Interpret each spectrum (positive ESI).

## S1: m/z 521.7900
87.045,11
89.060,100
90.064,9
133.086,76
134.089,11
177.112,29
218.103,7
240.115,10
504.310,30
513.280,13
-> By mass alone: 89.060 C4H9O2+, 87.045 C4H7O2+. No confident formula. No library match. It comes off at 3.9 min.

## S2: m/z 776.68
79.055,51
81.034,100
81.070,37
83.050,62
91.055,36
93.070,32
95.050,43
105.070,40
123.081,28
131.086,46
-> By mass alone: 131.086 C10H11+, 123.081 C8H11O+, 105.070 C8H9+, 95.050 C6H7O+, 93.070 C7H9+, 91.055 C7H7+, 83.050 C5H7O+, 81.070 C6H9+, 81.034 C5H5O+, 79.055 C6H7+. No confident formula. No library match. It comes off at 3.9 min.

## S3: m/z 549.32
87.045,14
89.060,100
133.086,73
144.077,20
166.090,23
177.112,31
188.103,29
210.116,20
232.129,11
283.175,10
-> By mass alone: 144.077 C5H10N3O2+, 89.060 C4H9O2+, 87.045 C4H7O2+. No confident formula. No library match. It comes off at 3.9 min.

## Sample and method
Organism or sample type: Homo sapiens
Acquired on: Q Exactive
Material: feces
Method: Q Exactive
Project: AMG SeedGrant
MassIVE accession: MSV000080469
